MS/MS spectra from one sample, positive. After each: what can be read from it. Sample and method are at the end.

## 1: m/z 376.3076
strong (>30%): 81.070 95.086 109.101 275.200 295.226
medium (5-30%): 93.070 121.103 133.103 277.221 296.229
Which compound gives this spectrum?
Best ion formula, uncertain: C20H42NO5+. A better scan would help confirm this. Confidence 0.63. Elutes at 4.3 min.
Peak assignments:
81.070 C6H9+
93.070 C7H9+
95.086 C7H11+
109.101 C8H13+
295.226 C18H31O3+

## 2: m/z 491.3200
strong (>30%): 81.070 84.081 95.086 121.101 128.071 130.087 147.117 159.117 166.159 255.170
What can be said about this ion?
Fragments with one fitting formula: 166.159 C11H20N+, 159.117 C12H15+, 147.117 C11H15+, 95.086 C7H11+, 84.081 C5H10N+, 81.070 C6H9+. Elutes at 4.3 min.

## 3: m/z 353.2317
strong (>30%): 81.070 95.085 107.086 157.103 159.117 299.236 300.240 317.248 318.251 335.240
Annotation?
Fragments with one fitting formula: 159.117 C12H15+, 107.086 C8H11+, 95.085 C7H11+, 81.070 C6H9+. Elutes at 4.3 min.

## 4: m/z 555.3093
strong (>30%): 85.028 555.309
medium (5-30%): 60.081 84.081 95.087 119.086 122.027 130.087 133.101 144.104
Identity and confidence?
Fragments with one fitting formula: 133.101 C10H13+, 119.086 C9H11+, 95.087 C7H11+, 85.028 C4H5O2+, 84.081 C5H10N+, 60.081 C3H10N+. Elutes at 4.4 min.

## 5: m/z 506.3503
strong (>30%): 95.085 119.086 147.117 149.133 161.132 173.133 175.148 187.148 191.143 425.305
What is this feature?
Ion C29H48NO6+, likely [M+NH4]+ of C29H44O6; structure open. A better scan would help confirm this. Confidence 0.78. Elutes at 4.4 min.
Structure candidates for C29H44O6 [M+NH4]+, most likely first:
CC1(C)CCC2(C(=O)O)CCC3=C(CCC4C3(C)CCC3C4(C)CC(O)C(O)C3(C)C(=O)O)C2C1, p=0.17
CC1(C)CC2C3=CCC4C(C)(CC(=O)O)C(C(C)(C)C(=O)O)CCC4(C)C3(C)CCC2(C(=O)O)C1, p=0.03
other, p=0.80
Peak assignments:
95.085 C7H11+
119.086 C9H11+
147.117 C11H15+
149.133 C11H17+
161.132 C12H17+
173.133 C13H17+
175.148 C13H19+
187.148 C14H19+
191.143 C13H19O+
425.305 C28H41O3+

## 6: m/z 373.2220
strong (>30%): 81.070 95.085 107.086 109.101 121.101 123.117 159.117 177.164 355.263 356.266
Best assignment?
Best ion formula, uncertain: C19H33O7+. Another ion of the same compound would help confirm this. Confidence 0.88. Elutes at 4.4 min.
Peak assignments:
81.070 C6H9+
95.085 C7H11+
107.086 C8H11+
109.101 C8H13+
123.117 C9H15+
159.117 C12H15+
177.164 C13H21+

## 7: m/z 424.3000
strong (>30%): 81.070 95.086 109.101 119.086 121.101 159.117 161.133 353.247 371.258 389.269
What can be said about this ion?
Fragments with one fitting formula: 161.133 C12H17+, 159.117 C12H15+, 119.086 C9H11+, 109.101 C8H13+, 95.086 C7H11+, 81.070 C6H9+. Elutes at 4.4 min.

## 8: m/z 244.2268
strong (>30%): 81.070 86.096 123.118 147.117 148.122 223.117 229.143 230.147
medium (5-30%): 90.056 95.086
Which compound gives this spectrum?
Best ion formula, uncertain: C14H30NO2+. Elutes at 4.4 min.

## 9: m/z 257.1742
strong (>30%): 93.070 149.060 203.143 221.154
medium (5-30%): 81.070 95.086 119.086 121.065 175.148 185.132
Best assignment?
Tentatively the lipid FA 14:2;O2 (C14H24O4, [M+H]+). Confidence 0.63. Elutes at 4.5 min.
Peak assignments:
81.070 C6H9+
93.070 C7H9+
95.086 C7H11+
119.086 C9H11+
121.065 C8H9O+
175.148 C13H19+
185.132 C14H17+
203.143 C14H19O+
221.154 C14H21O2+

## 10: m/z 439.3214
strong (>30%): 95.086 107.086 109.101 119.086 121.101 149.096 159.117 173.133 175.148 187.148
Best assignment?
Fragments with one fitting formula: 173.133 C13H17+, 159.117 C12H15+, 119.086 C9H11+, 109.101 C8H13+, 107.086 C8H11+, 95.086 C7H11+. Elutes at 4.5 min.

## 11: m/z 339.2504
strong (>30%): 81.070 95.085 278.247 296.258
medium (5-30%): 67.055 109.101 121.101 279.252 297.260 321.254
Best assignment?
Fragments with one fitting formula: 109.101 C8H13+, 95.085 C7H11+, 81.070 C6H9+, 67.055 C5H7+. Elutes at 4.6 min.

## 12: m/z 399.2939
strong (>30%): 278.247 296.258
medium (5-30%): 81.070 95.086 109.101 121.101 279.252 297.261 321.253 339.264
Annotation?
Fragments with one fitting formula: 109.101 C8H13+, 95.086 C7H11+, 81.070 C6H9+. Elutes at 4.6 min.

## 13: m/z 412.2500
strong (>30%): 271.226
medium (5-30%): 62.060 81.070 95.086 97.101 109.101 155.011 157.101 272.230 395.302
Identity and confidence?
Fragments with one fitting formula: 157.101 C12H13+, 109.101 C8H13+, 97.101 C7H13+, 95.086 C7H11+, 81.070 C6H9+, 62.060 C2H8NO+. Candidate ion formulas, none certain: C25H34NO4+ 0.08. Elutes at 4.6 min.

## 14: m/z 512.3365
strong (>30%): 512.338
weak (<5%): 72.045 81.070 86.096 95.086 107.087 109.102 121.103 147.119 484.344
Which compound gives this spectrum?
Best ion formula, uncertain: C29H47NNaO5+. Another ion of the same compound would help confirm this. Confidence 0.62. Elutes at 4.6 min.
Peak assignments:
72.045 C3H6NO+
81.070 C6H9+
86.096 C5H12N+
95.086 C7H11+
107.087 C8H11+
109.102 C8H13+
484.344 C28H47NNaO4+
512.338 C29H47NNaO5+ precursor

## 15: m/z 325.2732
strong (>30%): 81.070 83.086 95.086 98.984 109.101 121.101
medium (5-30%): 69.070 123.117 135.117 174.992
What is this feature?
The ion is C20H37O3+. Confidence 0.97. Elutes at 4.7 min.
Peak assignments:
69.070 C5H9+
81.070 C6H9+
83.086 C6H11+
95.086 C7H11+
109.101 C8H13+
123.117 C9H15+
135.117 C10H15+

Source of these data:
Species: Mus musculus
Instrument: Q Exactive
Study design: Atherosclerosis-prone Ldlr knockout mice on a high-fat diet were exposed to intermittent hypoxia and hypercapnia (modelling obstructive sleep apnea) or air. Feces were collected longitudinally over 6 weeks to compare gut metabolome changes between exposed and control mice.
Run details: health: obstructive sleep apnea model; time: age 10 weeks; treatment: intermittent hypoxia and hypercapnia; medium: high-fat diet; material: feces; genotype: Ldlr knockout; method: RPLC positive mode Q Exactive
Project: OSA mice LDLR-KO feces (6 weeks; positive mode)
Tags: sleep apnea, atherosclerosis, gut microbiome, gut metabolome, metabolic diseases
